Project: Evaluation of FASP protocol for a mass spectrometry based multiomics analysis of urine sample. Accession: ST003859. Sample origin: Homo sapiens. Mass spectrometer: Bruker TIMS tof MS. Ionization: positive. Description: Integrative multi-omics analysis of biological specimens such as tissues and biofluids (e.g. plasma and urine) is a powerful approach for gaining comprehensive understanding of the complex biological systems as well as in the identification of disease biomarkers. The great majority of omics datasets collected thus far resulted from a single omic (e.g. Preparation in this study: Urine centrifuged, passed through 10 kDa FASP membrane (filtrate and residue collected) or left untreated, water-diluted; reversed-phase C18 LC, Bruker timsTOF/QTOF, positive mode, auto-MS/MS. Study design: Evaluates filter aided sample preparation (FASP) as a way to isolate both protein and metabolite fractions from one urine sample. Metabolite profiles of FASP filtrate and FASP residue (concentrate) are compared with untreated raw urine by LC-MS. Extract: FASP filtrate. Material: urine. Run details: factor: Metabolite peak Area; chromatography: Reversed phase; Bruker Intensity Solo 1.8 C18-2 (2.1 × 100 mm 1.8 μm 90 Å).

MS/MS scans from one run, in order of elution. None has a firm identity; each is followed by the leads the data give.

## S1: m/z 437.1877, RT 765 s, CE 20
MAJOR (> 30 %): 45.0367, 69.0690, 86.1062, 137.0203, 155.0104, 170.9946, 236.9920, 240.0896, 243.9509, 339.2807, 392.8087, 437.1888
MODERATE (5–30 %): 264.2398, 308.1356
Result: By mass alone: 69.0690 C5H9+. The spectrum may be mixed.

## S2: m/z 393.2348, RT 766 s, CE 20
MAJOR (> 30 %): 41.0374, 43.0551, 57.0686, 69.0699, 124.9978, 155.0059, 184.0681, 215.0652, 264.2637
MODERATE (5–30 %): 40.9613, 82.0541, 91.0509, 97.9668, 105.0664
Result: Ion formula probably C19H38O6P+. This scan alone may not settle the call.

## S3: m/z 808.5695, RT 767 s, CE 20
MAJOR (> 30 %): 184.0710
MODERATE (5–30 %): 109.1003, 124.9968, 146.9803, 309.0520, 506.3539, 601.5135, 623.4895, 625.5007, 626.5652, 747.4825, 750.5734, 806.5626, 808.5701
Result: Ion formula probably C44H84NNaO8P+. Another ion of the same compound would help confirm this. Confidence 0.78.

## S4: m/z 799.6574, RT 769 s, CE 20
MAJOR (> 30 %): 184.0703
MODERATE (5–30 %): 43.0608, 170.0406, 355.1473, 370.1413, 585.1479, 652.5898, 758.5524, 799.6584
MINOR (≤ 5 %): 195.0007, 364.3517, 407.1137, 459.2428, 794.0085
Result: Main product ions: 364.3517 C24H46NO+, 184.0703 C5H15NO4P+. Ion formula probably C46H92N2O6P+. Confidence 0.58.

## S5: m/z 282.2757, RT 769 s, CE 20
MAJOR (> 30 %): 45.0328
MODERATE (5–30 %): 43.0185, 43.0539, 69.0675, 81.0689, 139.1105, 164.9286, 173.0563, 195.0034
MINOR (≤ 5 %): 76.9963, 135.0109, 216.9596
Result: By mass alone: 45.0328 C2H5O+, 43.0539 C3H7+, 43.0185 C2H3O+. Candidate ion formulas, none certain: C18H36NO+ (score 0.38, explains 59%).

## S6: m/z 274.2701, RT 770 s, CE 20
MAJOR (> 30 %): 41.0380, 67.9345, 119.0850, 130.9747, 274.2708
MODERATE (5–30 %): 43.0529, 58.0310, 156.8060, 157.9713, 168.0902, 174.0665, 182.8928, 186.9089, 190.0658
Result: By mass alone: 43.0529 C3H7+, 41.0380 C3H5+.

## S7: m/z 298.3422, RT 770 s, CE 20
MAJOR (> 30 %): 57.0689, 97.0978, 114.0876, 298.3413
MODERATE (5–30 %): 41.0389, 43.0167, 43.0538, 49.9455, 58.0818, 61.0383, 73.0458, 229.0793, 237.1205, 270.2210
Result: By mass alone: 57.0689 C4H9+, 43.0538 C3H7+, 41.0389 C3H5+.

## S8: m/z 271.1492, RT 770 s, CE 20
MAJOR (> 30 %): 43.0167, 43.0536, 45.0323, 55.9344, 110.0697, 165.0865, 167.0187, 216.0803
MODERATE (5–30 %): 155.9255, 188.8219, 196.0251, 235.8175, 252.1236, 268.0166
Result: By mass alone: 45.0323 C2H5O+, 43.0536 C3H7+, 43.0167 C2H3O+.

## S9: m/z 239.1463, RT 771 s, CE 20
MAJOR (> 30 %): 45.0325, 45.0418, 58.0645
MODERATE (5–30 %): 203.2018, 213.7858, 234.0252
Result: By mass alone: 58.0645 C3H8N+, 45.0325 C2H5O+.

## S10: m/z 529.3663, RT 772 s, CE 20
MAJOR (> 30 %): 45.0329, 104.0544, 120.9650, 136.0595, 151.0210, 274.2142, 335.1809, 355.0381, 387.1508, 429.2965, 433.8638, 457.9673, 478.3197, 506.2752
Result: By mass alone: 45.0329 C2H5O+.

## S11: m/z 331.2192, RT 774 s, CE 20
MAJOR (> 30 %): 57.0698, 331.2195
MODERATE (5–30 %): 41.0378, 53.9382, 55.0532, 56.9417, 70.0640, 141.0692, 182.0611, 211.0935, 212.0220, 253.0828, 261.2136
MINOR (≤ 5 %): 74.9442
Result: By mass alone: 57.0698 C4H9+, 55.0532 C4H7+, 41.0378 C3H5+. Candidate ion formulas, none certain: C16H31N2O5+ (score 0.08, explains 52%).

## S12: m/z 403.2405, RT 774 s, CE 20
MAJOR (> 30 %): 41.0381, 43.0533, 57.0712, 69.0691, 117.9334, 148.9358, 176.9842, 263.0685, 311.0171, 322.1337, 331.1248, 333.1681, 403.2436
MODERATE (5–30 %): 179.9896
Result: By mass alone: 69.0691 C5H9+, 43.0533 C3H7+, 41.0381 C3H5+.

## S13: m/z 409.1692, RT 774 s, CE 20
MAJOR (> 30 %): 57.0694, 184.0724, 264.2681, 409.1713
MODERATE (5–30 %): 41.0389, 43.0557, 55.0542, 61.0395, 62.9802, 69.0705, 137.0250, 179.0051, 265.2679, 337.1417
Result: By mass alone: 57.0694 C4H9+, 55.0542 C4H7+, 41.0389 C3H5+.

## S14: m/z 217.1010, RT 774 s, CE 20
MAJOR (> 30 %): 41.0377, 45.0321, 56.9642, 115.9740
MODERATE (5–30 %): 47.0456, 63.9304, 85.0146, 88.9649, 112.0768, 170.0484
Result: By mass alone: 112.0768 C6H10NO+, 45.0321 C2H5O+, 41.0377 C3H5+.

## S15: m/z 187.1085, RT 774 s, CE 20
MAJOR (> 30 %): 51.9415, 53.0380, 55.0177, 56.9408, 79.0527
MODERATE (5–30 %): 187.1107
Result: C13H15O+; most likely C13H14O as [M+H]+. No structure assigned. This scan alone may not settle the call. Confidence 0.74.
Candidates, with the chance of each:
  3-Hexenyl benzoate, CCC=CCCOC(=O)c1ccccc1 as [M+H-H2O]+: 0.05
  tetracyclo[6.2.1.13,6.02,7]dodeca-4,9-diene-4-carbaldehyde, O=CC1=CC2CC1C1C3C=CC(C3)C21 as [M+H]+: 0.05
  di(cyclohexa-2,4-dien-1-yl)methanone, O=C(C1C=CC=CC1)C1C=CC=CC1 as [M+H]+: 0.03
  not listed: 0.87

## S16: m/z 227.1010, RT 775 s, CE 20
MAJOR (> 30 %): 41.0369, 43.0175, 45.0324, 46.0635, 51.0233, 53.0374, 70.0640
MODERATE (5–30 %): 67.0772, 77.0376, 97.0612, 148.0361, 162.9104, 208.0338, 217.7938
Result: Candidate ion formulas, none certain: C10H15N2O4+ (score 0.72, explains 75%). If right, neutral C10H14N2O4, [M+H]+. If C10H15N2O4+: fragment formulas: 53.0374 C4H5+, 45.0324 C2H5O+.

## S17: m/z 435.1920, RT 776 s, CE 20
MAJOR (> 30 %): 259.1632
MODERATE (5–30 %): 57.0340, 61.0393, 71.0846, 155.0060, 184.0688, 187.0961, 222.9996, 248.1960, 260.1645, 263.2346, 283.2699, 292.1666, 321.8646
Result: Precursor loses C6H8O6 to 259.1632. Ion formula probably C21H32NaO8+. This scan alone may not settle the call. Confidence 0.77.

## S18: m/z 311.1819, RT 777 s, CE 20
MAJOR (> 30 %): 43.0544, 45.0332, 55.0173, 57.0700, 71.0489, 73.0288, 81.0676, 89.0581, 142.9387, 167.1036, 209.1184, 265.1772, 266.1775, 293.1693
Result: Precursor loses H2O to 293.1693, CH2O2 to 265.1772. Ion formula probably C17H27O5+. This scan alone may not settle the call. Confidence 0.71.

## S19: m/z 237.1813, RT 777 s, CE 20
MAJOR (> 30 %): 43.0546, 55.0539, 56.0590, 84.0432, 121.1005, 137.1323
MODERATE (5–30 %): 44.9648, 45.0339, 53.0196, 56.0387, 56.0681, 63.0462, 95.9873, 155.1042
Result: C15H25O2+; most likely C15H24O2 as [M+H]+. No structure assigned. This scan alone may not settle the call. Confidence 0.80.
Candidates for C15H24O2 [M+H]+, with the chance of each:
  Geranyl tiglate, CC=C(C)C(=O)OCC=C(C)CCC=C(C)C: 0.42
  not listed: 0.58

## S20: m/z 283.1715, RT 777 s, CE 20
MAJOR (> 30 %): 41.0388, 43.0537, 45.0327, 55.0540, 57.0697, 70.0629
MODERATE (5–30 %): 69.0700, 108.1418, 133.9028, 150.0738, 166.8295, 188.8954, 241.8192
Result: By mass alone: 70.0629 C4H8N+, 55.0540 C4H7+, 45.0327 C2H5O+. Often a marker: 70.0629 (proline immonium); isomers are possible.

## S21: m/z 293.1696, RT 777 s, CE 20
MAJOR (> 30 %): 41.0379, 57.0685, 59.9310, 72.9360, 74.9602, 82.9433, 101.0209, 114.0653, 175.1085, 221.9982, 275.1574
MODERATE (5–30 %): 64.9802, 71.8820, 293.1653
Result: Precursor loses H2O to 275.1574. By mass alone: 57.0685 C4H9+, 41.0379 C3H5+.

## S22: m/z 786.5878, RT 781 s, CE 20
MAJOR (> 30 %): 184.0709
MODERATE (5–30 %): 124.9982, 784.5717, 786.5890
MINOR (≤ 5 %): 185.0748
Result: Ion formula probably C44H85NO8P+. This scan alone may not settle the call. Confidence 0.75.

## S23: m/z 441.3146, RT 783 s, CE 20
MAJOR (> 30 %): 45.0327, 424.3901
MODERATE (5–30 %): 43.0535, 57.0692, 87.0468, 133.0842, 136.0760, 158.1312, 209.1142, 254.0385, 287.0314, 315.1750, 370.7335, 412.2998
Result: Ion formula probably C25H45O6+. This scan alone may not settle the call. Confidence 0.72.
Candidates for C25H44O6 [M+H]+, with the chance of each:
  CCCCCCCCCc1ccc(OCCOCCOCCOCCOCCO)cc1: 0.28
  CCCCCCCCCc1ccccc1OCCOCCOCCOCCOCCO: 0.05
  not listed: 0.67

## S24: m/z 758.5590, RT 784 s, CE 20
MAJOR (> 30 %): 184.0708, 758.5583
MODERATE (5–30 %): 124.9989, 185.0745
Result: Likely the lipid PC 34:2 (C42H80NO8P, [M+H]+). This scan alone may not settle the call. Confidence 0.88.

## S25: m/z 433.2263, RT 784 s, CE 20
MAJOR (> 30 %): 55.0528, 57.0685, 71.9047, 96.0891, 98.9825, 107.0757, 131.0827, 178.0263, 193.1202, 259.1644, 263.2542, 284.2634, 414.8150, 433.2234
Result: By mass alone: 57.0685 C4H9+, 55.0528 C4H7+.

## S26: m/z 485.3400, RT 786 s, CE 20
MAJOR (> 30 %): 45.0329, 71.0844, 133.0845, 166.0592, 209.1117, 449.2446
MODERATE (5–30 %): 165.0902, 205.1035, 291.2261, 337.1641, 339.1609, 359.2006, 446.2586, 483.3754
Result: Ion formula probably C27H49O7+. This scan alone may not settle the call. Confidence 0.76.

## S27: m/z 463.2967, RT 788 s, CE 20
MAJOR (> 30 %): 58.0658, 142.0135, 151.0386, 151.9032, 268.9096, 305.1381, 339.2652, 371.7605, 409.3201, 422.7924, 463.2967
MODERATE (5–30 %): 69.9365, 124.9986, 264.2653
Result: Ion formula probably C25H44NaO6+. Another ion of the same compound would help confirm this.

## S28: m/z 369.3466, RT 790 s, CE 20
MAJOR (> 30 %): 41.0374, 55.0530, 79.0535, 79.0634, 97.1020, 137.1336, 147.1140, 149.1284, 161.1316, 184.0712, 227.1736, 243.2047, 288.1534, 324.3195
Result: By mass alone: 97.1020 C7H13+, 55.0530 C4H7+, 41.0374 C3H5+.

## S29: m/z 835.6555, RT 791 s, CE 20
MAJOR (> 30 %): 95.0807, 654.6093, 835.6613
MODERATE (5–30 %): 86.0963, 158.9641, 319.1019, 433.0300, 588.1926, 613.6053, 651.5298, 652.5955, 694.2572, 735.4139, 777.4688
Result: Composition C47H93N2NaO6P+; not identified further. Another ion of the same compound would help confirm this.
